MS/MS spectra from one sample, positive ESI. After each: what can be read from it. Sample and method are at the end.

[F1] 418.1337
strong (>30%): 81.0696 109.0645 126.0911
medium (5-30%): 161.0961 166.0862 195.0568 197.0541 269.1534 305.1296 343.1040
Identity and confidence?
Losses from the precursor: C2H5NO2 to 343.1040. Low-mass fragments fit 166.0862 C9H12NO2+, 126.0911 C7H12NO+, 109.0645 C7H9O+, 81.0696 C6H9+. Retention 14.4 min.

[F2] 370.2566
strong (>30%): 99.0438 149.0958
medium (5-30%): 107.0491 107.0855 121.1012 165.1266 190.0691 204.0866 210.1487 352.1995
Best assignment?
Ion formula probably C20H36NO5+. Confidence 0.87. Retention 14.3 min.
Peak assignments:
210.1487: C12H20NO2+
204.0866: C8H14NO5+
165.1266: C11H17O+
149.0958: C10H13O+
121.1012: C9H13+
107.0855: C8H11+
107.0491: C7H7O+
99.0438: C5H7O2+

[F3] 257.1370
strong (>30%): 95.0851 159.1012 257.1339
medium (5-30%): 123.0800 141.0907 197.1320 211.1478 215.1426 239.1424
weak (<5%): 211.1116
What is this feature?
Losses from the precursor: C6H10O5 to 95.0851. Tentative formulas, best first: C13H21O5+ (49% of fragment height). If right, neutral C13H20O5, [M+H]+. Assuming C13H21O5+: peaks explained: 159.1012 C8H15O3+, 141.0907 C8H13O2+, 123.0800 C8H11O+, 95.0851 C7H11+. Retention 14.5 min.

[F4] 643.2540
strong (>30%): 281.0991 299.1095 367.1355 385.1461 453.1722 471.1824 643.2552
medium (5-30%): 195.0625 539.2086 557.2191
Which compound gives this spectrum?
[M+Na]+ of C28H44O15, probably CC(O)CC(=O)OC(C)CC(=O)OC(C)CC(=O)OC(C)CC(=O)OC(C)CC(=O)OC(C)CC(=O)OC(C)CC(=O)O. Likely class: Carboxylic acids and derivatives. Confidence 0.79. Retention 14.1 min.
Peak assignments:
643.2552: C28H44NaO15+ (precursor)
557.2191: C24H38NaO13+
539.2086: C24H36NaO12+
471.1824: C20H32NaO11+
453.1722: C20H30NaO10+
385.1461: C16H26NaO9+
367.1355: C16H24NaO8+
299.1095: C12H20NaO7+
281.0991: C12H18NaO6+
195.0625: C8H12NaO4+
Candidates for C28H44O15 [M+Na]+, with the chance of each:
CC(O)CC(=O)OC(C)CC(=O)OC(C)CC(=O)OC(C)CC(=O)OC(C)CC(=O)OC(C)CC(=O)OC(C)CC(=O)O 79%
other 21%

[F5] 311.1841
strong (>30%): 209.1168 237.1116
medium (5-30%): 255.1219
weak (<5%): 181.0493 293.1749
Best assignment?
C17H27O5+; most likely C17H26O5 as [M+H]+. No structure assigned. Confidence 0.83. Retention 14.3 min.
Peak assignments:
255.1219: C13H19O5+
237.1116: C13H17O4+
209.1168: C12H17O3+

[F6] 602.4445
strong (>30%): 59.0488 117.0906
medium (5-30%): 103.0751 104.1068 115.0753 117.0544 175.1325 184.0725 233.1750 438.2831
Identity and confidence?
Ion formula probably C29H64NO11+. The call may need more than this one scan. Confidence 0.77. Retention 14.0 min.
Peak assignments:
233.1750: C12H25O4+
184.0725: C9H12O4+•
175.1325: C9H19O3+
117.0906: C6H13O2+
117.0544: C5H9O3+
115.0753: C6H11O2+
103.0751: C5H11O2+
59.0488: C3H7O+
Candidates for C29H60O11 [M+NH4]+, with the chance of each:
CC(O)COC(C)COC(C)COC(C)COC(C)COC(C)COC(C)COC(C)COC(C)COCCO (in silico) 9%
CC(CO)OCC(C)OCC(C)OCC(C)OCC(C)OCC(C)OCC(C)OCC(C)OCC(C)OCCO (in silico) 6%
CCOCC(O)COC(C)COC(C)COC(C)COC(C)COC(C)COC(C)COC(C)COC(C)CO 3%
other 82%

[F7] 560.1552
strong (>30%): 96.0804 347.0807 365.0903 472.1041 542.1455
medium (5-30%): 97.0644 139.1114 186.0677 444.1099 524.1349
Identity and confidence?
Losses from the precursor: H2O to 542.1455, 2 H2O to 524.1349. Low-mass fragments fit 139.1114 C9H15O+, 97.0644 C6H9O+, 96.0804 C6H10N+. Tentative formulas, best first: C30H27ClN3O6+ (100% of fragment height). Retention 15.3 min.

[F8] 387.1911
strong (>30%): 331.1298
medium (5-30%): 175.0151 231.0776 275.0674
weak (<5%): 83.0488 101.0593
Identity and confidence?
Losses from the precursor: C4H8 to 331.1298. Tentative formulas, best first: C19H32O6P+ (100% of fragment height); C24H28NaO3+ (100% of fragment height). Assuming C19H32O6P+: peaks explained: 331.1298 C15H24O6P+, 275.0674 C11H16O6P+, 231.0776 C10H16O4P+, 175.0151 C6H8O4P+. Retention 15.6 min.

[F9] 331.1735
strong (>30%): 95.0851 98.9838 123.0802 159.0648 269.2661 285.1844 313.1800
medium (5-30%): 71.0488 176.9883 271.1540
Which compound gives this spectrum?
Ion formula probably C16H27O7+. The call may need more than this one scan. Retention 14.5 min.

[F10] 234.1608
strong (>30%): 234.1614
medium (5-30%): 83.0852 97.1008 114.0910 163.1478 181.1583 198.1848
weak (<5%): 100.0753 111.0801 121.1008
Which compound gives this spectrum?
Ion formula probably C12H25ClNO+. Confidence 0.79. Retention 16.1 min.
Peak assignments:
234.1614: C12H25ClNO+ (precursor)
198.1848: C12H24NO+
121.1008: C9H13+
114.0910: C6H12NO+
111.0801: C7H11O+
100.0753: C5H10NO+
97.1008: C7H13+
83.0852: C6H11+

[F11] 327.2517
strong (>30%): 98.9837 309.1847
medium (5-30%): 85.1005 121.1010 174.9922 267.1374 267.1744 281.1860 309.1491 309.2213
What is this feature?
Ion formula probably C19H35O4+. Another ion of the same compound would help confirm this. Retention 15.9 min.

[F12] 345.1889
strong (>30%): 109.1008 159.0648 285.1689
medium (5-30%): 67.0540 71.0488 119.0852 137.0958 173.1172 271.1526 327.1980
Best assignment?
Ion formula probably C17H29O7+. Retention 16.1 min.
Peak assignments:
285.1689: C15H25O5+
271.1526: C14H23O5+
173.1172: C9H17O3+
159.0648: C7H11O4+
137.0958: C9H13O+
119.0852: C9H11+
109.1008: C8H13+
71.0488: C4H7O+
67.0540: C5H7+

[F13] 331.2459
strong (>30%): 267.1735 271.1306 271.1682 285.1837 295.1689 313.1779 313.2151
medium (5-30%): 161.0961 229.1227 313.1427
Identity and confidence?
The ion is C18H35O5+. A better scan would help confirm this. Retention 14.2 min.

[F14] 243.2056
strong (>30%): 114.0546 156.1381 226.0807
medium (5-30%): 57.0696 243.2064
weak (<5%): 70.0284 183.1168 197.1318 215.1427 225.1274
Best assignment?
[M+H]+ of C13H26N2O2; best candidate, uncertain: N,N-dibutylmorpholine-4-carboxamide, CCCCN(CCCC)C(=O)N1CCOCC1. Confidence 0.52. Retention 14.0 min.
Peak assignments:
243.2064: C13H27N2O2+ (precursor)
156.1381: C9H18NO+
114.0546: C5H8NO2+
57.0696: C4H9+
Candidates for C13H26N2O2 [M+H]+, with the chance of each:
N,N-dibutylmorpholine-4-carboxamide, CCCCN(CCCC)C(=O)N1CCOCC1 52%
other 48%

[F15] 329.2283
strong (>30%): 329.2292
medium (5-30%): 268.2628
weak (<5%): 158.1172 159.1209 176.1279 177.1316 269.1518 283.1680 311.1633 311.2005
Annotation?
The ion is C16H34NaO5+. Another ion of the same compound would help confirm this. Retention 14.4 min.

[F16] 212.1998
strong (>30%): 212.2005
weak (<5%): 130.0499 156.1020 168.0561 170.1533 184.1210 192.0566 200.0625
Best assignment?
Ion formula probably C13H26NO+. Retention 14.3 min.

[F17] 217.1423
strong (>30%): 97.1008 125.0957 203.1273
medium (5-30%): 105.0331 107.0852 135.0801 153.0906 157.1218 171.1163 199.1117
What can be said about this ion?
[M+H]+ of C11H20O4; best candidate, uncertain: Dimethyl azelate, COC(=O)CCCCCCCC(=O)OC. Likely class: Fatty Acyls. Confidence 0.66. Retention 14.0 min.
Peak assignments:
203.1273: C10H19O4+
157.1218: C9H17O2+
153.0906: C9H13O2+
135.0801: C9H11O+
125.0957: C8H13O+
107.0852: C8H11+
105.0331: C7H5O+
97.1008: C7H13+
Candidates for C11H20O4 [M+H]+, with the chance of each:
Dimethyl azelate, COC(=O)CCCCCCCC(=O)OC 66%
10-Methoxy-10-oxodecanoic acid, COC(=O)CCCCCCCCC(=O)O 4%
other 30%

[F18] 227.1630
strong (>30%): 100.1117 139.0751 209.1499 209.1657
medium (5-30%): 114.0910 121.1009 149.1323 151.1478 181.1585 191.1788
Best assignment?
C13H23O3+; most likely C13H22O3 as [M+H]+. No structure assigned. Retention 15.8 min.

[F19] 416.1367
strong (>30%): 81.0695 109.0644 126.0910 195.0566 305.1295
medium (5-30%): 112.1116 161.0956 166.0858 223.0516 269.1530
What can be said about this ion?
Ion formula probably C20H28Cl2NO4+. Confidence 0.62. Retention 14.4 min.
Peak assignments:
305.1295: C18H22ClO2+
269.1530: C18H21O2+
223.0516: C12H12ClO2+
195.0566: C11H12ClO+
166.0858: C9H12NO2+
161.0956: C11H13O+
126.0910: C7H12NO+
112.1116: C7H14N+
109.0644: C7H9O+
81.0695: C6H9+

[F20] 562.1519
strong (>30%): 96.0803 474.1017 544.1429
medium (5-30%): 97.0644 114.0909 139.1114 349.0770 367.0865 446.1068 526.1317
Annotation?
Losses from the precursor: H2O to 544.1429, 2 H2O to 526.1317. Low-mass fragments fit 139.1114 C9H15O+, 114.0909 C6H12NO+, 97.0644 C6H9O+, 96.0803 C6H10N+. Tentative formulas, best first: C24H29NNaO13+ (100% of fragment height). Retention 15.3 min.

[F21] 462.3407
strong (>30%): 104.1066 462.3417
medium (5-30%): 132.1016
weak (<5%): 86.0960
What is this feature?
[M+H]+ of C24H47NO7; a weak lead is LDGCC 14:0, CCCCCCCCCCCCCC(=O)OCC(O)COC(OCC[N+](C)(C)C)C(=O)[O-] or something close to it. Confidence 0.51. Retention 15.7 min.
Peak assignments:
462.3417: C24H48NO7+ (precursor)
132.1016: C6H14NO2+
104.1066: C5H14NO+
Candidates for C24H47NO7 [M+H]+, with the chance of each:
LDGCC 14:0, CCCCCCCCCCCCCC(=O)OCC(O)COC(OCC[N+](C)(C)C)C(=O)[O-] 51%
other 49%

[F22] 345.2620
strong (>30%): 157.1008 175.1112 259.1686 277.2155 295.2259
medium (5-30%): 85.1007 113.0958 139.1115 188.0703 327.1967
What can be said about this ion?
Ion formula probably C19H37O5+. A better scan would help confirm this. Confidence 0.89. Retention 15.9 min.
Peak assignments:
295.2259: C18H31O3+
277.2155: C18H29O2+
175.1112: C12H15O+
157.1008: C12H13+
139.1115: C9H15O+
113.0958: C7H13O+
85.1007: C6H13+

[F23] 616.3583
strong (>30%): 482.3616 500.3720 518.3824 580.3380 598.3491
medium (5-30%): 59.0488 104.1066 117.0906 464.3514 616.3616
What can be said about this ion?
Losses from the precursor: H2O to 598.3491, 2 H2O to 580.3380, H3PO4 to 518.3824. Low-mass fragments fit 117.0906 C6H13O2+, 104.1066 C5H14NO+, 59.0488 C3H7O+. Tentative formulas, best first: C33H55KNO7+ (94% of fragment height); C32H55ClNO8+ (94% of fragment height). Retention 15.5 min.

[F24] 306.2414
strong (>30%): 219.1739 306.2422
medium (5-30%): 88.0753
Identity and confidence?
The ion is C19H32NO2+. Likely class: Benzene and substituted derivatives. Confidence 1.00. Retention 14.2 min.
Peak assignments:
306.2422: C19H32NO2+ (precursor)
219.1739: C15H23O+
88.0753: C4H10NO+

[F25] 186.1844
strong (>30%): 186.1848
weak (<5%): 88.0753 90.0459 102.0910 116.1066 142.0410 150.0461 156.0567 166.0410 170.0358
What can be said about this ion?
Ion formula probably C11H24NO+. The call may need more than this one scan. Retention 15.5 min.

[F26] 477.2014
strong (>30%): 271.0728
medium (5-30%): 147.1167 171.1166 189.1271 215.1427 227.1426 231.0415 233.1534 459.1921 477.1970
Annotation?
Losses from the precursor: H2O to 459.1921. Tentative formulas, best first: C25H34O7P+ (100% of fragment height); C30H30NaO4+ (100% of fragment height). If right, neutral C25H33O7P, [M+H]+. Assuming C25H34O7P+: fragment formulas: 459.1921 C25H32O6P+, 271.0728 C12H16O5P+, 233.1534 C15H21O2+, 231.0415 C9H12O5P+, 227.1426 C16H19O+, 215.1427 C15H19O+, 189.1271 C13H17O+, 171.1166 C13H15+, 147.1167 C11H15+. Retention 14.1 min.

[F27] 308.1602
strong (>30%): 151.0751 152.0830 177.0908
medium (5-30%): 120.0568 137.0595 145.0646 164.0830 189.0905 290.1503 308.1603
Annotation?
Low-mass fragments fit 151.0751 C9H11O2+, 137.0595 C8H9O2+. Tentative formulas, best first: C13H27NO5P+ (90% of fragment height). Retention 14.8 min.

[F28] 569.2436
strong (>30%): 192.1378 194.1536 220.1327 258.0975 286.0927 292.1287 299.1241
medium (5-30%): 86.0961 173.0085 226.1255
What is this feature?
C26H41N4O6S2+; most likely C26H40N4O6S2 as [M+H]+. No structure assigned. Confidence 0.79. Retention 15.2 min.
Peak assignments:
292.1287: C14H18N3O4+
286.0927: C13H20NO2S2+
226.1255: C12H20NOS+
220.1327: C13H18NO2+
194.1536: C12H20NO+
192.1378: C12H18NO+
86.0961: C5H12N+

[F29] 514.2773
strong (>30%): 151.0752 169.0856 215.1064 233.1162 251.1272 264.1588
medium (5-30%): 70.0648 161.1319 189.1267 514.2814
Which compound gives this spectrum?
Ion formula probably C29H40NO7+. Confidence 0.60. Retention 14.5 min.
Peak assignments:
514.2814: C29H40NO7+ (precursor)
264.1588: C15H22NO3+
251.1272: C14H19O4+
233.1162: C14H17O3+
215.1064: C14H15O2+
189.1267: C13H17O+
169.0856: C9H13O3+
161.1319: C12H17+
151.0752: C9H11O2+
70.0648: C4H8N+

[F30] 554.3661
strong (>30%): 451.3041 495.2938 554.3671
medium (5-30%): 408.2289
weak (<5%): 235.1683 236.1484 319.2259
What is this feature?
Losses from the precursor: C3H9N to 495.2938. Tentative formulas, best first: C30H52NO8+ (79% of fragment height). Assuming C30H52NO8+: assigned ions: 495.2938 C27H43O8+, 451.3041 C26H43O6+, 319.2259 C20H31O3+. Retention 14.5 min.

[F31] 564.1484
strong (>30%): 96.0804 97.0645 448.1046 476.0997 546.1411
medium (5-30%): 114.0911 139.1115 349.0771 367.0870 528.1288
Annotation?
Losses from the precursor: 2 H2O to 528.1288. Low-mass fragments fit 139.1115 C9H15O+, 114.0911 C6H12NO+, 97.0645 C6H9O+, 96.0804 C6H10N+. Retention 15.3 min.

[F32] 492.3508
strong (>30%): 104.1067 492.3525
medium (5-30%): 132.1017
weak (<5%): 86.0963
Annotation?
Ion formula probably C25H50NO8+. Confidence 0.57. Retention 15.0 min.
Peak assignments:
492.3525: C25H50NO8+ (precursor)
132.1017: C6H14NO2+
104.1067: C5H14NO+

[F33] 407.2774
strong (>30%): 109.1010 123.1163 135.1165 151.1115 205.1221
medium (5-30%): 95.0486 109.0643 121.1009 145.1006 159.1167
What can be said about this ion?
Low-mass fragments fit 159.1167 C12H15+, 151.1115 C10H15O+, 145.1006 C11H13+, 135.1165 C10H15+, 123.1163 C9H15+, 121.1009 C9H13+, 109.1010 C8H13+, 109.0643 C7H9O+, 95.0486 C6H7O+. Retention 15.8 min.

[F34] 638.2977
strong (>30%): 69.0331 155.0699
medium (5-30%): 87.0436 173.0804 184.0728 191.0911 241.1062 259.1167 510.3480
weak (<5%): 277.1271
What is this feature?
[M+NH4]+ of C28H44O15, probably CC(O)CC(=O)OC(C)CC(=O)OC(C)CC(=O)OC(C)CC(=O)OC(C)CC(=O)OC(C)CC(=O)OC(C)CC(=O)O. Likely class: Carboxylic acids and derivatives. Confidence 0.77. Retention 14.0 min.
Peak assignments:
277.1271: C12H21O7+
259.1167: C12H19O6+
241.1062: C12H17O5+
191.0911: C8H15O5+
184.0728: C9H12O4+•
173.0804: C8H13O4+
155.0699: C8H11O3+
87.0436: C4H7O2+
69.0331: C4H5O+
Candidates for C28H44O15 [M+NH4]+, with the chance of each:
CC(O)CC(=O)OC(C)CC(=O)OC(C)CC(=O)OC(C)CC(=O)OC(C)CC(=O)OC(C)CC(=O)OC(C)CC(=O)O 77%
other 23%

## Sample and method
Source given for the study: environmental samples
Mass spectrometer: LTQ Orbitrap Elite
Preparation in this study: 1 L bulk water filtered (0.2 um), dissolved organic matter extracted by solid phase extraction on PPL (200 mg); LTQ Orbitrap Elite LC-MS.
Material: bulk seawater dissolved organic matter
Extract: solid phase extraction, PPL 200 mg
Data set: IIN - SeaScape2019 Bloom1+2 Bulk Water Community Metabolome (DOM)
